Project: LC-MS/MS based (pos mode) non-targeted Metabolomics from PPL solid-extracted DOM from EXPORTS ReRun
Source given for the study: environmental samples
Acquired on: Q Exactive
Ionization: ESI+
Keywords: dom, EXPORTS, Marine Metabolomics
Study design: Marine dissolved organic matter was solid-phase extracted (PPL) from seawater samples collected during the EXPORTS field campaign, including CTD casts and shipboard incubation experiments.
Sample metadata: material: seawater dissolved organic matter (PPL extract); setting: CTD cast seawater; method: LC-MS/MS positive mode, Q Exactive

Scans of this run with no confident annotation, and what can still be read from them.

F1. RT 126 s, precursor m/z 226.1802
strong (>30%): 226.1800 [precursor]
medium (5-30%): 84.0813 [C5H10N+]
weak (<5%): 208.0605 220.9174 124.0760 [C7H10NO+] 208.1694 [C13H22NO+ (H2O lost)] 166.0859 194.0446 81.0703 [C6H9+] 208.0966 180.0655 152.0706 138.0912 [C8H12NO+ (C5H12O lost)] 194.0803 148.0754 69.0708 208.1431 95.0857 152.1443 180.1008 60.0893 149.1330
Annotation: Best ion formula, uncertain: C13H24NO2+. (p = 0.84)

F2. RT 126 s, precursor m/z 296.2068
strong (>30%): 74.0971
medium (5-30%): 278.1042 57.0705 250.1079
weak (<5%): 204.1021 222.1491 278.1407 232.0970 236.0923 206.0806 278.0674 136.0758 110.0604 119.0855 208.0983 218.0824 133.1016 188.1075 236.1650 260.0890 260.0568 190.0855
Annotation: By mass alone: 74.0971 C4H12N+, 57.0705 C4H9+. Formula candidates: C13H30NO6+, score 0.55.

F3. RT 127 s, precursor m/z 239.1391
strong (>30%): 239.1389 [precursor]
medium (5-30%): 153.0660 [C7H9N2O2+ (C5H10O lost)] 124.1123 [C8H14N+] 218.8461 195.1129 [C10H15N2O2+ (C2H4O lost)] 221.1288 [C12H17N2O2+ (H2O lost)] 179.1181 [C10H15N2O+ (C2H4O2 lost)] 177.1013
weak (<5%): 122.0961 [C8H12N+] 135.0804 [C9H11O+] 147.0804 [C10H11O+ (C2H8N2O2 lost)] 194.1175 [C11H16NO2+ (CH3NO lost)] 105.0701 [C8H9+] 161.0590 193.0839 203.1186 [C12H15N2O+ (2 H2O lost)] 222.1129 [C12H16NO3+ (NH3 lost)] 89.0602 133.0647 [C9H9O+] 176.1076 [C11H14NO+ (CH5NO2 lost)] 109.0648 [C7H9O+] 175.0745
Annotation: C12H19N2O3+; most likely C12H18N2O3 as [M+H]+. No structure assigned. (p = 0.75)

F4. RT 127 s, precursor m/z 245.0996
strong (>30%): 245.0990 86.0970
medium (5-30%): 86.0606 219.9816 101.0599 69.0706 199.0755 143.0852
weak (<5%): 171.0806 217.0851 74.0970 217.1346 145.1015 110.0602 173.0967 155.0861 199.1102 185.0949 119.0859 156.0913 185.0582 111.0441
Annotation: By mass alone: 101.0599 C5H9O2+, 86.0970 C5H12N+, 86.0606 C4H8NO+, 74.0970 C4H12N+, 69.0706 C5H9+. Possible markers: 86.0970 (leucine or isoleucine immonium).

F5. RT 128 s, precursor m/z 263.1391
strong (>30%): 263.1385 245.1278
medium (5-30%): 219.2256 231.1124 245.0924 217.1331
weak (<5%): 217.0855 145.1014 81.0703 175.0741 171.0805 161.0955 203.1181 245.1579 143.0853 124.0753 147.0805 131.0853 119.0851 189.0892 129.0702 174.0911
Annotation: C14H19N2O3+; most likely C14H18N2O3 as [M+H]+. No structure assigned.

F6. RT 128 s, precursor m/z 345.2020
strong (>30%): 74.0970 [C4H12N+]
medium (5-30%): 218.2620 210.0757 178.0498 [C9H8NO3+] 57.0706 [C4H9+] 168.0656 [C8H10NO3+] 194.0814 163.0749 [C10H11O2+] 159.0811 [C11H11O+] 191.0703 126.0549 [C6H8NO2+]
weak (<5%): 201.0910 [C13H13O2+] 154.0494 [C7H8NO3+] 253.0856 207.0646 303.3247 69.0342 [C4H5O+] 111.0442 [C6H7O2+] 203.0703 236.0917 195.0656 163.1117
Annotation: Best ion formula, uncertain: C16H29N2O6+. (p = 0.54).
Candidates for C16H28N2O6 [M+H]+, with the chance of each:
0.13 CCCCNC(=O)OC1COC2C(OC(=O)NCCCC)COC12
0.08 butyl-[6-[butyl(carboxy)amino]-6-oxohexanoyl]carbamic acid, CCCCN(C(=O)O)C(=O)CCCCC(=O)N(CCCC)C(=O)O
0.79 something else

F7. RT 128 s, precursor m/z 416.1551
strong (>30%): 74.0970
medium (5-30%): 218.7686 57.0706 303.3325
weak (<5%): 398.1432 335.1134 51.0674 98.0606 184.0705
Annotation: Formula candidates: C18H26NO10+, score 0.84. Under C18H26NO10+: assigned ions: 335.1134 C17H19O7+, 74.0970 C4H12N+, 57.0706 C4H9+.

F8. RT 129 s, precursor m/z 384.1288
strong (>30%): 74.0970 [C4H12N+]
medium (5-30%): 366.1200 [C17H20NO8+ (H2O lost)] 348.1075 57.0705 [C4H9+] 320.1155 303.3355 302.1018 152.0705 [C8H10NO2+] 292.1161 303.0856 222.0779 110.0602 [C6H8NO+] 187.0751 [C12H11O2+] 384.1245
weak (<5%): 323.0875 185.0948 274.1077 [C15H16NO4+] 124.0765 [C7H10NO+] 206.0811 [C11H12NO3+] 148.0754 [C9H10NO+] 166.0873 [C9H12NO2+] 186.0920 [C12H12NO+]
Annotation: Best ion formula, uncertain: C17H22NO9+. This scan alone may not settle the call. (p = 0.80)
